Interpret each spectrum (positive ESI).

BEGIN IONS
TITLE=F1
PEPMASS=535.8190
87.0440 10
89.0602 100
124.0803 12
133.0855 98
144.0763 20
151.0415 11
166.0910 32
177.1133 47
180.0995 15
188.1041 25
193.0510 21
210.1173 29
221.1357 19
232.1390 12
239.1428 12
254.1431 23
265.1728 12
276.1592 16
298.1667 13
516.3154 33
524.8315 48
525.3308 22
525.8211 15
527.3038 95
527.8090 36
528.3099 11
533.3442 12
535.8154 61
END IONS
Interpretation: By mass alone: 144.0763 C5H10N3O2+, 133.0855 C6H13O3+, 89.0602 C4H9O2+, 87.0440 C4H7O2+. RT = 209 s

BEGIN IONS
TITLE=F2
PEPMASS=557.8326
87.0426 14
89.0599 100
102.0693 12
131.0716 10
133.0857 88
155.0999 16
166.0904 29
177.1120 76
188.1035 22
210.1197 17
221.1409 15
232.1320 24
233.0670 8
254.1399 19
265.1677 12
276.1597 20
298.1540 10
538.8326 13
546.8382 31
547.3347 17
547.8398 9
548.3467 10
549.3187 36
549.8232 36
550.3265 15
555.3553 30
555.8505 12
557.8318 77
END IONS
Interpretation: By mass alone: 133.0857 C6H13O3+, 89.0599 C4H9O2+. RT = 210 s

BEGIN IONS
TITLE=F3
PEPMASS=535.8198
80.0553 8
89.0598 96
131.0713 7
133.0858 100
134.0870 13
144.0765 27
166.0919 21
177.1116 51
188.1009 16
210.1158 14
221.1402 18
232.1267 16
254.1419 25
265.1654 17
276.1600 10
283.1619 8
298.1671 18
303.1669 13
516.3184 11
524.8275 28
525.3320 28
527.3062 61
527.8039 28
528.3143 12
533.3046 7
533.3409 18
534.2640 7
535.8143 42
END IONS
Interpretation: By mass alone: 144.0765 C5H10N3O2+, 133.0858 C6H13O3+, 89.0598 C4H9O2+. RT = 208 s

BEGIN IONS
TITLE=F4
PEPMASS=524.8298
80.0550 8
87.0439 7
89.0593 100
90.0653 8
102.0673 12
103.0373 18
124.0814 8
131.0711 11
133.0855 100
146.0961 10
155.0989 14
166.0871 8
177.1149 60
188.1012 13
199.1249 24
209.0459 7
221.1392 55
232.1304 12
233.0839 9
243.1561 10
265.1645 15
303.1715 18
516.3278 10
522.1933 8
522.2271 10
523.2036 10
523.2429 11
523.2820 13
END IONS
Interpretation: By mass alone: 146.0961 C10H12N+, 133.0855 C6H13O3+, 89.0593 C4H9O2+, 87.0439 C4H7O2+. RT = 209 s

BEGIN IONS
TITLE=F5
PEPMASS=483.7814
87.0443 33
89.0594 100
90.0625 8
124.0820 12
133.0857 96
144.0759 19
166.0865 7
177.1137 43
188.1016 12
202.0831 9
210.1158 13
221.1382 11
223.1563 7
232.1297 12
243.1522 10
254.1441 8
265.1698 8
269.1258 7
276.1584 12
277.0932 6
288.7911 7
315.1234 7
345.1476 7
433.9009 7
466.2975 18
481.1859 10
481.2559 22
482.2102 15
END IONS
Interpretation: By mass alone: 166.0865 C9H12NO2+, 133.0857 C6H13O3+, 89.0594 C4H9O2+, 87.0443 C4H7O2+. RT = 205 s

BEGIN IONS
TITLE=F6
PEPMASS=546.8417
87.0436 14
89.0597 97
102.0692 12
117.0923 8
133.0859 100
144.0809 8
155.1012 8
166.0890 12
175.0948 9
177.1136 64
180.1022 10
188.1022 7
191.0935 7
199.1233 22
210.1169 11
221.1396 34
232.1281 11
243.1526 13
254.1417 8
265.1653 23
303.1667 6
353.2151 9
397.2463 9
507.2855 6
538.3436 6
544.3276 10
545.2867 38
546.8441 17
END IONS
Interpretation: By mass alone: 144.0809 C10H10N+, 133.0859 C6H13O3+, 89.0597 C4H9O2+, 87.0436 C4H7O2+. RT = 211 s

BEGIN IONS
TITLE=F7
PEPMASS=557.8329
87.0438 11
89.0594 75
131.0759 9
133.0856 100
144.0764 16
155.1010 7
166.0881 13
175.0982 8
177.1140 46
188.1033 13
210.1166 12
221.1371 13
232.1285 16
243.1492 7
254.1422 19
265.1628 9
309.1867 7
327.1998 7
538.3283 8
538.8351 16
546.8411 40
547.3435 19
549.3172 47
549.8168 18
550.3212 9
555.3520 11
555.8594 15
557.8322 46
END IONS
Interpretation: By mass alone: 144.0764 C5H10N3O2+, 133.0856 C6H13O3+, 89.0594 C4H9O2+, 87.0438 C4H7O2+. RT = 210 s

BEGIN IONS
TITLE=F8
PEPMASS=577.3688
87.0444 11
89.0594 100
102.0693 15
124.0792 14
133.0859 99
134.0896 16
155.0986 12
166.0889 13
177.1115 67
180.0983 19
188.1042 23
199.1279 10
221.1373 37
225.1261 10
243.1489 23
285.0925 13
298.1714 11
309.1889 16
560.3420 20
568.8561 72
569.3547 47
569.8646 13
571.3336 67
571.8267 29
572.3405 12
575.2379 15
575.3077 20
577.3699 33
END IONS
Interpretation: Mass differences fit NH3 to 560.3420. By mass alone: 133.0859 C6H13O3+, 89.0594 C4H9O2+, 87.0444 C4H7O2+. RT = 212 s

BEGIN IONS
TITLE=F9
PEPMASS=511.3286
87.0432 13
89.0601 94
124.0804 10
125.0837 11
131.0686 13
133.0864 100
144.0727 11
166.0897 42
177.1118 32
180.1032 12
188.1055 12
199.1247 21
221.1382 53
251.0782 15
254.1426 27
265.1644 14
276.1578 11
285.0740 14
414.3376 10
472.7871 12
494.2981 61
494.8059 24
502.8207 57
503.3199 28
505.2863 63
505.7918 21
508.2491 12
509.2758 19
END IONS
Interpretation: Tentative composition C28H47O8+. This scan alone may not settle the call. RT = 205 s

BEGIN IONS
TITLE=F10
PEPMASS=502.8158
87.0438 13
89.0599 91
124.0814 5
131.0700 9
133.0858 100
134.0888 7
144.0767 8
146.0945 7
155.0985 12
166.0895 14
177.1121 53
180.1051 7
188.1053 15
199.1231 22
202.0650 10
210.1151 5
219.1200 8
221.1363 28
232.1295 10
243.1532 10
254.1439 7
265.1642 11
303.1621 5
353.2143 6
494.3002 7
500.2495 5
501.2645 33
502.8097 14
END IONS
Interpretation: By mass alone: 144.0767 C5H10N3O2+, 133.0858 C6H13O3+, 131.0700 C6H11O3+, 89.0599 C4H9O2+, 87.0438 C4H7O2+. RT = 206 s

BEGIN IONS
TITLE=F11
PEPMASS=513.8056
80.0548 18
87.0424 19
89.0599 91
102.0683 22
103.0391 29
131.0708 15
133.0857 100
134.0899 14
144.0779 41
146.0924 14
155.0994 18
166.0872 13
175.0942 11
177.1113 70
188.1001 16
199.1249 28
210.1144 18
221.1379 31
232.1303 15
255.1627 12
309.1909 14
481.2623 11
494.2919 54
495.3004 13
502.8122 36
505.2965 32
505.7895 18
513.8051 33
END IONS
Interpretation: By mass alone: 146.0924 C5H12N3O2+, 133.0857 C6H13O3+, 131.0708 C6H11O3+, 103.0391 C4H7O3+, 89.0599 C4H9O2+. RT = 207 s

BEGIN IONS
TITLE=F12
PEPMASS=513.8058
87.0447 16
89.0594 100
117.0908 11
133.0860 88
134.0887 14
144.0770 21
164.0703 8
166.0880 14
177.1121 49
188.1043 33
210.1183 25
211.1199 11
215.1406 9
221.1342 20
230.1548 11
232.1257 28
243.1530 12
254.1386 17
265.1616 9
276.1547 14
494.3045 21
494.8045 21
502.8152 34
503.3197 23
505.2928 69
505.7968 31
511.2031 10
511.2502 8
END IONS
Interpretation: By mass alone: 133.0860 C6H13O3+, 117.0908 C6H13O2+, 89.0594 C4H9O2+. RT = 205 s

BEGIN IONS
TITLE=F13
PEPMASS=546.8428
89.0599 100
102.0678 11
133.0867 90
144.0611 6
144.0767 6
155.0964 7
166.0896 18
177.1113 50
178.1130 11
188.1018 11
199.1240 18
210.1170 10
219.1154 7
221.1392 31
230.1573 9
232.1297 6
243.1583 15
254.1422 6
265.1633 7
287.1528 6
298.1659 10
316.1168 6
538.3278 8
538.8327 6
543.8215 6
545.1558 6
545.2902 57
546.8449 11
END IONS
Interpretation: By mass alone: 144.0767 C5H10N3O2+, 89.0599 C4H9O2+. RT = 210 s

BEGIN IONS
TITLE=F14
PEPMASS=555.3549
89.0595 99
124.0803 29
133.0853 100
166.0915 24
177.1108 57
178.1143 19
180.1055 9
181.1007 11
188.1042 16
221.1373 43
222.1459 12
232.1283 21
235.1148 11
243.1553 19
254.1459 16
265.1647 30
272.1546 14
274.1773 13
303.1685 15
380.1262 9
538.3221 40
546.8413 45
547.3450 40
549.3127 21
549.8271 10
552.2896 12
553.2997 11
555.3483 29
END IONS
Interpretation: Tentative composition C30H51O9+. This scan alone may not settle the call. RT = 211 s

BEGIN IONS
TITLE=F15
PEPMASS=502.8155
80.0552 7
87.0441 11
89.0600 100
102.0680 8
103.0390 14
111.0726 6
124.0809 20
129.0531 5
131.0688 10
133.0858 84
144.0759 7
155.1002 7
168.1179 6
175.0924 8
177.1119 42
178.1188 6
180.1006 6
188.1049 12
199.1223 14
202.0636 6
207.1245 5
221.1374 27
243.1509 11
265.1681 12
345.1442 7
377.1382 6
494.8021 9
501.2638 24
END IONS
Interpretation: By mass alone: 144.0759 C5H10N3O2+, 133.0858 C6H13O3+, 103.0390 C4H7O3+, 89.0600 C4H9O2+, 87.0441 C4H7O2+. RT = 207 s

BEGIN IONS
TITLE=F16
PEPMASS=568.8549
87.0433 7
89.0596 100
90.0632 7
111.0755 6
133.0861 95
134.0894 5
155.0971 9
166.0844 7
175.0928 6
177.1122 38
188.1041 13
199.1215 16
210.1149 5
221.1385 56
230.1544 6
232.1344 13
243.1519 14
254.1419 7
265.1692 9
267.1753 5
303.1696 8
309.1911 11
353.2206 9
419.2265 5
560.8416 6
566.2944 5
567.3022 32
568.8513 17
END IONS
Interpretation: By mass alone: 133.0861 C6H13O3+, 89.0596 C4H9O2+. RT = 213 s

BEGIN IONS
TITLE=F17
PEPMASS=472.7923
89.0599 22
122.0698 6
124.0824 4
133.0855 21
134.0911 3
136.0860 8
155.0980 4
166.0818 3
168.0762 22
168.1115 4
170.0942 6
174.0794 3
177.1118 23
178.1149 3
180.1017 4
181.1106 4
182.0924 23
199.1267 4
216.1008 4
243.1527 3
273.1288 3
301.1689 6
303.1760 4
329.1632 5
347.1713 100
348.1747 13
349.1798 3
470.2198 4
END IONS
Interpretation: By mass alone: 168.0762 C7H10N3O2+, 133.0855 C6H13O3+, 89.0599 C4H9O2+. RT = 205 s

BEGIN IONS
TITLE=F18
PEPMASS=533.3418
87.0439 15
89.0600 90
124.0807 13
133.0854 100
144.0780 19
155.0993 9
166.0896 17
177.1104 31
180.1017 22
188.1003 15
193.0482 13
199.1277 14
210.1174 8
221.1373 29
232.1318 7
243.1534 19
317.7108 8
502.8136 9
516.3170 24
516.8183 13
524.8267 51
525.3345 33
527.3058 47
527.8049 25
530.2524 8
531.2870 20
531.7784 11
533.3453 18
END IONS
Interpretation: By mass alone: 89.0600 C4H9O2+, 87.0439 C4H7O2+. RT = 208 s

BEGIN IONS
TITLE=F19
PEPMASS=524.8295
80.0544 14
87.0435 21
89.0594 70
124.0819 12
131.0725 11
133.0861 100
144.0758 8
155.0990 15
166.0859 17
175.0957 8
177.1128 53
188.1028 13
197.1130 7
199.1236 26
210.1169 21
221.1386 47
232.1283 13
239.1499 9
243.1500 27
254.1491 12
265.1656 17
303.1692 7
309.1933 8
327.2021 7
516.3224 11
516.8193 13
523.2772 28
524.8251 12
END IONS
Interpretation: By mass alone: 133.0861 C6H13O3+, 89.0594 C4H9O2+, 87.0435 C4H7O2+. RT = 209 s

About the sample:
Organism: Homo sapiens
Acquired on: maXis
Study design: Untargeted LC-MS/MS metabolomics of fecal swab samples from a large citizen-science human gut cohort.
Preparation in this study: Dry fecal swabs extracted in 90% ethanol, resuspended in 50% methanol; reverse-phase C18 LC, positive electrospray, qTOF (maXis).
Material: feces
Clinical group: unhealthy (not otherwise specified)
Extract: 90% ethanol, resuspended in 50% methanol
Study: AmericanGut3K dataset
Keywords: Fecal
Accession: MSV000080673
